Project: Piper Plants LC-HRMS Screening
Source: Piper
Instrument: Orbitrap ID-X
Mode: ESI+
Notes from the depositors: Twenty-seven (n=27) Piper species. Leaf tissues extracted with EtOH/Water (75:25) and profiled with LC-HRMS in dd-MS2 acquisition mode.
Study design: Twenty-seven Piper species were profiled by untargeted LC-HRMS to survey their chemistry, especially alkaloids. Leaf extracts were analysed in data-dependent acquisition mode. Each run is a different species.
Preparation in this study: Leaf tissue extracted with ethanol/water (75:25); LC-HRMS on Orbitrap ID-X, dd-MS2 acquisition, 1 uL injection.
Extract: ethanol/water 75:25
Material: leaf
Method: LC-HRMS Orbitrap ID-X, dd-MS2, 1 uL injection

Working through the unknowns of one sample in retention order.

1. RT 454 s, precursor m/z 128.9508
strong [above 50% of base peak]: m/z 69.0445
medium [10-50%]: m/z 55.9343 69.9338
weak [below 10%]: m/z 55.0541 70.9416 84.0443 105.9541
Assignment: Ion formula probably C2H3Cl2O2+. This spectrum alone may not be enough to confirm it. Some main peaks are unassigned, so the spectrum may be mixed.

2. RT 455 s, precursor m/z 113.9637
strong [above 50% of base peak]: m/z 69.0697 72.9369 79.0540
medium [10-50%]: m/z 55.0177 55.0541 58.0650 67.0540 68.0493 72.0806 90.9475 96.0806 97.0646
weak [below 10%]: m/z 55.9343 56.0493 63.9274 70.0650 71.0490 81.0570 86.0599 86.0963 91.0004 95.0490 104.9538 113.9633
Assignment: Probably not a sample metabolite as such: iron adduct ion, FeC2H4NO+. A better scan would help confirm this.

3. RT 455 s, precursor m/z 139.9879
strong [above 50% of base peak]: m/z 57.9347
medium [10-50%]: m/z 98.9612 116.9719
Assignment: Likely inorganic or metal-containing ion.

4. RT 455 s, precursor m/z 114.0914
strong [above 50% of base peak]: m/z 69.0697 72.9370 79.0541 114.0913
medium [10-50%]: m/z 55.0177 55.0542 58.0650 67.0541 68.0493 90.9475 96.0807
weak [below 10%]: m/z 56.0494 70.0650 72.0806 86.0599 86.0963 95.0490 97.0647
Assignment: Likely formula C6H11NO ([M+H]+, ion C6H12NO+).
Structure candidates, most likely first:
- Caprolactam, OC1=NCCCCC1 as [M+H]+: 12%
- Aminocaproic acid, NCCCCCC(=O)O as [M+H-H2O]+: 4%
- Leucine, CC(C)CC(N)C(=O)O as [M+H-H2O]+: 4%
- 3-iminohexan-2-one, CCCC(=N)C(C)=O as [M+H]+: 3%
- other: 77%
Peaks:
- 114.0913 C6H12NO+ precursor
- 97.0647 C6H9O+ (loss of NH3)
- 96.0807 C6H10N+ (loss of H2O)
- 86.0963 C5H12N+ (loss of CO)
- 86.0599 C4H8NO+ (loss of C2H4)
- 79.0541 C6H7+ (loss of H2O + NH3)
- 72.0806 C4H10N+ (loss of C2H2O)
- 70.0650 C4H8N+ (loss of C2H4O)
- 69.0697 C5H9+ (loss of CH3NO)
- 68.0493 C4H6N+ (loss of C2H6O)
- 67.0541 C5H7+ (loss of CH5NO)
- 58.0650 C3H8N+ (loss of C3H4O)
- 56.0494 C3H6N+ (loss of C3H6O)
- 55.0542 C4H7+ (loss of C2H5NO)
- 55.0177 C3H3O+ (loss of C3H9N)

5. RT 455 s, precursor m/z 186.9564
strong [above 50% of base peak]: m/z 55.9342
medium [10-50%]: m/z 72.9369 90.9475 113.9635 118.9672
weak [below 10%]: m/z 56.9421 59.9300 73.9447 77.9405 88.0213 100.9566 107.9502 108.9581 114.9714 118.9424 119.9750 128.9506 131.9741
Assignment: Likely inorganic or metal-containing ion.

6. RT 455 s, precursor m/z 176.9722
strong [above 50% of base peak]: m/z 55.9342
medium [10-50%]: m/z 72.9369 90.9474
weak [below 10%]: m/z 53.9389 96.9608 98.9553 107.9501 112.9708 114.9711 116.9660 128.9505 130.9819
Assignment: Likely inorganic or metal-containing ion.

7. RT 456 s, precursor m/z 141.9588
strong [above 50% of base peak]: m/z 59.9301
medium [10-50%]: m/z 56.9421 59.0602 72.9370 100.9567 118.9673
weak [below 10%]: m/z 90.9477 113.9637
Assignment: Likely inorganic or metal-containing ion.

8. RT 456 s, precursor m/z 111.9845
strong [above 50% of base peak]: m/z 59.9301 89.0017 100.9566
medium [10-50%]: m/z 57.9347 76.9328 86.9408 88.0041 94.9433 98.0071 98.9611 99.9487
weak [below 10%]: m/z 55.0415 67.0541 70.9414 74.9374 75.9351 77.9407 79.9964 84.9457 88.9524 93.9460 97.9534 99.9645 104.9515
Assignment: Likely inorganic or metal-containing ion.

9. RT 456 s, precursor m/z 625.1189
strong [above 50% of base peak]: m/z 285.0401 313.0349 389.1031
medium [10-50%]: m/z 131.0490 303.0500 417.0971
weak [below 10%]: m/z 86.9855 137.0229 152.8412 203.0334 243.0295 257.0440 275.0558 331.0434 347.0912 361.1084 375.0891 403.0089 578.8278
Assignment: Ion formula probably C30H25O15+.
Peaks:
- 417.0971 C24H17O7+
- 331.0434 C16H11O8+
- 313.0349 C16H9O7+
- 303.0500 C15H11O7+
- 257.0440 C14H9O5+
- 203.0334 C11H7O4+
- 137.0229 C7H5O3+
- 131.0490 C9H7O+

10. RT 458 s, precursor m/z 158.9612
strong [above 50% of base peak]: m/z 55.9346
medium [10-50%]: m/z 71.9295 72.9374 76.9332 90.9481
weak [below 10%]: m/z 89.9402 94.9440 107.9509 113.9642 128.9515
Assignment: Likely inorganic or metal-containing ion.

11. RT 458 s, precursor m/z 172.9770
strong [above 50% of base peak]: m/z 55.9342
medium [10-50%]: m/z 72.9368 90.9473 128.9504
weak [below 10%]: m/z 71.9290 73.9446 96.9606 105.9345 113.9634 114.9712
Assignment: Likely inorganic or metal-containing ion.

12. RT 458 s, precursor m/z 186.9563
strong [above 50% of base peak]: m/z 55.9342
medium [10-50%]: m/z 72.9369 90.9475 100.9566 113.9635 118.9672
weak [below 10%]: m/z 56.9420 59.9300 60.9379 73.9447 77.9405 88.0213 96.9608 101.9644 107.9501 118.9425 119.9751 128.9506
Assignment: Likely inorganic or metal-containing ion.

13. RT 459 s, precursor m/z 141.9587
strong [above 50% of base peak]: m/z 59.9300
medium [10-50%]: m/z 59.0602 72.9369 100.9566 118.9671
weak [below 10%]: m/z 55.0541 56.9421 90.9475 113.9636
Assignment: Likely inorganic or metal-containing ion.

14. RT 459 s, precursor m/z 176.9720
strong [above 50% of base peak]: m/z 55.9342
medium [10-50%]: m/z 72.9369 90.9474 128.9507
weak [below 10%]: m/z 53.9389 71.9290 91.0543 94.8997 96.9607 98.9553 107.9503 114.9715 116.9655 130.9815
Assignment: Likely inorganic or metal-containing ion.

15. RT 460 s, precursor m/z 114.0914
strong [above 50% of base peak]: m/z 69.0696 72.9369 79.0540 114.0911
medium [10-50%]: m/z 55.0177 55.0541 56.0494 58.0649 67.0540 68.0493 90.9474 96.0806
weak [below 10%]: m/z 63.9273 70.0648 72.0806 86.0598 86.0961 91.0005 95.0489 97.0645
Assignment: Likely formula C6H11NO ([M+H]+, ion C6H12NO+).
Structure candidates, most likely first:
- Caprolactam, OC1=NCCCCC1 as [M+H]+: 12%
- Aminocaproic acid, NCCCCCC(=O)O as [M+H-H2O]+: 4%
- Leucine, CC(C)CC(N)C(=O)O as [M+H-H2O]+: 4%
- 3-iminohexan-2-one, CCCC(=N)C(C)=O as [M+H]+: 3%
- other: 77%
Peaks:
- 114.0911 C6H12NO+ precursor
- 97.0645 C6H9O+ (loss of NH3)
- 96.0806 C6H10N+ (loss of H2O)
- 86.0961 C5H12N+ (loss of CO)
- 86.0598 C4H8NO+ (loss of C2H4)
- 79.0540 C6H7+ (loss of H2O + NH3)
- 72.0806 C4H10N+ (loss of C2H2O)
- 70.0648 C4H8N+ (loss of C2H4O)
- 69.0696 C5H9+ (loss of CH3NO)
- 68.0493 C4H6N+ (loss of C2H6O)
- 67.0540 C5H7+ (loss of CH5NO)
- 58.0649 C3H8N+ (loss of C3H4O)
- 56.0494 C3H6N+ (loss of C3H6O)
- 55.0541 C4H7+ (loss of C2H5NO)
- 55.0177 C3H3O+ (loss of C3H9N)

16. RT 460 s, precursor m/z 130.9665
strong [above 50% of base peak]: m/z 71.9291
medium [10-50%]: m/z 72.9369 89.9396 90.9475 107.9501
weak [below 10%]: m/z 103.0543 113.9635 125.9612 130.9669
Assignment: Likely inorganic or metal-containing ion.
